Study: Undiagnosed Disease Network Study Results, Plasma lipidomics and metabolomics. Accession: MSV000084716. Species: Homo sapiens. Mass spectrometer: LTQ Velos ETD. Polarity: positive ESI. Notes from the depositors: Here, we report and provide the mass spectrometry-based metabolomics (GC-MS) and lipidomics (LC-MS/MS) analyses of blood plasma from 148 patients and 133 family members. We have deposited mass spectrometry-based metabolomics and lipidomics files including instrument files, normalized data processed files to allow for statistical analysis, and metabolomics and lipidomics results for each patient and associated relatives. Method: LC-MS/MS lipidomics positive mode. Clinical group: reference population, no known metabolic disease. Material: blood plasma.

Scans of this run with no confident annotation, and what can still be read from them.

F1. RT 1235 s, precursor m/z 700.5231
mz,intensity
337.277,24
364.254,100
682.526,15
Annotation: Composition C39H75NO7P+; not identified further. This scan alone may not settle the call.

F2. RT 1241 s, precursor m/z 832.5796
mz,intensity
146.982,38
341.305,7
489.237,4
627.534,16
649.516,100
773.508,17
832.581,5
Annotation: Tentatively the lipid PC 38:4 (C46H84NO8P, [M+Na]+).
Assigned peaks: 832.581 precursor; 773.508 C43H75NaO8P+ (C3H9N lost); 627.534 C41H71O4+; 489.237 C25H39NaO6P+; 341.305 C21H41O3+; 146.982 C2H5NaO4P+

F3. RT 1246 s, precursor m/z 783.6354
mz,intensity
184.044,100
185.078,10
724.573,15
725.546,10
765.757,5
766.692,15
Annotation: C45H88N2O6P+; most likely C45H87N2O6P as [M+H]+. No structure assigned. This scan alone may not settle the call.
Assigned peaks: 724.573 C43H81O6P+•

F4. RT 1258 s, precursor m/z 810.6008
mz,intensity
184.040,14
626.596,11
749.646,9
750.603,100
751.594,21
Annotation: Ion formula probably C46H85NO8P+.

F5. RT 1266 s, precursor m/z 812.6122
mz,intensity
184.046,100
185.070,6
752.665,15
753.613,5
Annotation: Ion formula probably C46H87NO8P+.

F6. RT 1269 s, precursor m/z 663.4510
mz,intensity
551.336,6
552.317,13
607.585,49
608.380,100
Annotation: Composition C42H64O4P+; not identified further. This scan alone may not settle the call. Much of the strong signal is not assigned to this ion.

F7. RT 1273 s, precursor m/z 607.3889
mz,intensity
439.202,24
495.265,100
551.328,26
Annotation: C38H56O4P+; most likely C38H55O4P as [M+H]+. No structure assigned.
Structure candidates for C38H55O4P [M+H]+, most likely first: CC(C)(C)c1ccc(OP(=O)(Oc2ccc(C(C)(C)C)cc2C(C)(C)C)Oc2ccc(C(C)(C)C)cc2C(C)(C)C)cc1 (in silico): 0.16; (2-tert-butylphenyl) bis(2,4-ditert-butylphenyl) phosphate, CC(C)(C)c1ccc(OP(=O)(Oc2ccccc2C(C)(C)C)Oc2ccc(C(C)(C)C)cc2C(C)(C)C)c(C(C)(C)C)c1: 0.04; not listed: 0.80
Assigned peaks: 551.328 C34H48O4P+ (C4H8 lost); 495.265 C30H40O4P+ (C8H16 lost); 439.202 C26H32O4P+ (C12H24 lost)

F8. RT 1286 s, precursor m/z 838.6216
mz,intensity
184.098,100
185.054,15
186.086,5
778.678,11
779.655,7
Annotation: Ion formula probably C48H87NO8P+. The selected precursor is its M+2 isotope peak.

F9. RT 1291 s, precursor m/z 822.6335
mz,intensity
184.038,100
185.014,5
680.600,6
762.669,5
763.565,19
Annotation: Ion formula probably C48H89NO7P+. This scan alone may not settle the call.

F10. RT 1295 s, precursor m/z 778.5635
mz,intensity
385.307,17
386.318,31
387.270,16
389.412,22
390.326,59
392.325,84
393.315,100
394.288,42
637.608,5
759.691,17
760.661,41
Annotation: Ion formula probably C45H79NO7P+. The selected precursor is its M+2 isotope peak.

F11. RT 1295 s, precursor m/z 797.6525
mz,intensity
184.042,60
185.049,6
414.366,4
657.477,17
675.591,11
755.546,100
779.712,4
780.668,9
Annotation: Ion formula probably C46H90N2O6P+. This scan alone may not settle the call. Much of the strong signal is not assigned to this ion.

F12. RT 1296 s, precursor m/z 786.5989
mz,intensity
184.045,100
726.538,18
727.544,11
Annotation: Ion formula probably C44H85NO8P+. This scan alone may not settle the call.

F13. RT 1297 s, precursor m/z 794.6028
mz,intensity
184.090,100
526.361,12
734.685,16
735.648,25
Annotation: Ion formula probably C46H85NO7P+.

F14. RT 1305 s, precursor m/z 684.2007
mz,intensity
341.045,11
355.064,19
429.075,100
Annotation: Likely siloxane background ion. This scan alone may not settle the call.

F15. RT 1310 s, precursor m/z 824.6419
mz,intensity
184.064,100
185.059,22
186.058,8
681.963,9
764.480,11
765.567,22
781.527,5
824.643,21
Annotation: Ion formula probably C48H89NO7P+. The selected precursor is its M+2 isotope peak.

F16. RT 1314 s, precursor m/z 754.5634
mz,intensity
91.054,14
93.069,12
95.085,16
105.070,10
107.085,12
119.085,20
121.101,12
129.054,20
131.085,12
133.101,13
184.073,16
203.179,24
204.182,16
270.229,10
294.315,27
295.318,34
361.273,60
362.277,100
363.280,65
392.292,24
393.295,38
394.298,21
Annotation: Small ions: 133.101 C10H13+, 131.085 C10H11+, 129.054 C6H9O3+, 121.101 C9H13+, 119.085 C9H11+, 107.085 C8H11+, 105.070 C8H9+, 95.085 C7H11+, 93.069 C7H9+, 91.054 C7H7+.

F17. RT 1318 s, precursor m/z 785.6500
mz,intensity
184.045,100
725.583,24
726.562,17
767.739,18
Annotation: Ion formula probably C45H90N2O6P+.

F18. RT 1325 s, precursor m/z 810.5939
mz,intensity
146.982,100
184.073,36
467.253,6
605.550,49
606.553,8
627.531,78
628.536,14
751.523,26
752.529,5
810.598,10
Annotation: Ion formula probably C44H86NNaO8P+. This scan alone may not settle the call.
Assigned peaks: 810.598 precursor; 751.523 C41H77NaO8P+ (C3H9N lost); 605.550 C39H73O4+; 467.253 C23H41NaO6P+; 146.982 C2H5NaO4P+

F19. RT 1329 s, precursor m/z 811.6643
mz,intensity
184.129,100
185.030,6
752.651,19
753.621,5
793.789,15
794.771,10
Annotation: Ion formula probably C47H92N2O6P+. This scan alone may not settle the call. Much of the strong signal is not assigned to this ion.

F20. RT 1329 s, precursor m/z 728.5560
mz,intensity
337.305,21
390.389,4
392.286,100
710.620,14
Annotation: Ion formula probably C41H79NO7P+. This scan alone may not settle the call.

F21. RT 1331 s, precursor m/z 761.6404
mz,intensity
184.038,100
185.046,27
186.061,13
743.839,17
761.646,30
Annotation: Ion formula probably C43H88N2O6P+. The selected precursor is its M+2 isotope peak.

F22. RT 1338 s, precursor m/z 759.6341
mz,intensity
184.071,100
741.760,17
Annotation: Composition C43H88N2O6P+; not identified further. This scan alone may not settle the call. Much of the strong signal is not assigned to this ion.
